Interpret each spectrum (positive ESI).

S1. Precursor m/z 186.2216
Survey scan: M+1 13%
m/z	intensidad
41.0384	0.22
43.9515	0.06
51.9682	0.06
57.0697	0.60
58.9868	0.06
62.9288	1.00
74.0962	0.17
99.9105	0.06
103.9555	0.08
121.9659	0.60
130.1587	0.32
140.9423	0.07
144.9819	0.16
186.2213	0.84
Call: Neutral losses: C4H8 to 130.1587. Ion formula C12H28N+; adduct and structure open. Retention 8.7 min. CE 35.

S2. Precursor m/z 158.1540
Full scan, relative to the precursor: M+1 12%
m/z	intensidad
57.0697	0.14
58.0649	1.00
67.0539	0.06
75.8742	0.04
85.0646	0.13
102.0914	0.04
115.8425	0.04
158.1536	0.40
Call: Tentatively 2,2,6,6-Tetramethyl-4-piperidinol, CC1(C)CC(O)CC(C)(C)N1 or a related isomer (C9H19NO, [M+H]+). Retention 8.7 min. CE 35.
Chance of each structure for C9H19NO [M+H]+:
- 0.44 2,2,6,6-Tetramethyl-4-piperidinol, CC1(C)CC(O)CC(C)(C)N1
- 0.56 other

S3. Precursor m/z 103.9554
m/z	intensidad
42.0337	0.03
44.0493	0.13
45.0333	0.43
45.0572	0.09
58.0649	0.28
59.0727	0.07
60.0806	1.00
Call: No annotation. The spectrum may be mixed. Retention 8.7 min. CE 35.

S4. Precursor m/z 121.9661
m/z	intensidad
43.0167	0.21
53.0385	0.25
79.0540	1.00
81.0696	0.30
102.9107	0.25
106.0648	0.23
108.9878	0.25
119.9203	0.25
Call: No confident match or formula. The spectrum may be mixed. Retention 8.7 min. CE 35.

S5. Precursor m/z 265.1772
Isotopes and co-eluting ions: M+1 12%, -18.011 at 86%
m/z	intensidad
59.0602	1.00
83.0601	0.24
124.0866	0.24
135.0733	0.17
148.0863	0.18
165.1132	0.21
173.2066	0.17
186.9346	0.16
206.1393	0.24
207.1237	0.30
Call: Ion formula probably C12H21N6O+. This ion alone may not settle the call. Retention 8.7 min. CE 35.

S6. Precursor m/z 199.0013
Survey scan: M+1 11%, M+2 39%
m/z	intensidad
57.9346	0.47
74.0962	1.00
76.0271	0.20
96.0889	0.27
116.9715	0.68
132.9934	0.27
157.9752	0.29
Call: Likely inorganic or metal-containing ion. Retention 8.6 min. CE 35.

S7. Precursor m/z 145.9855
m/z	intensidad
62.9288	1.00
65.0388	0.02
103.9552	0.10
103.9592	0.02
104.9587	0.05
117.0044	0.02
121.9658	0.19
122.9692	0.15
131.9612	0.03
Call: Likely inorganic or metal-containing ion. Retention 8.6 min. CE 35.

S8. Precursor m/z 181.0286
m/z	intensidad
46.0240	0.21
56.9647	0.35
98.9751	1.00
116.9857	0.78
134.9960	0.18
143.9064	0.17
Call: Likely inorganic or metal-containing ion. The spectrum may be mixed. Retention 8.7 min. CE 35.

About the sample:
Organism or sample type: Homo sapiens
Mass spectrometer: Thermo Orbitrap Fusion Lumos Tribrid
Method: HILIC positive mode
Material: CAR-T cells
Health: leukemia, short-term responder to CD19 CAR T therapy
Treatment: untreated control
This injection: outcome: Short term responders
Dataset: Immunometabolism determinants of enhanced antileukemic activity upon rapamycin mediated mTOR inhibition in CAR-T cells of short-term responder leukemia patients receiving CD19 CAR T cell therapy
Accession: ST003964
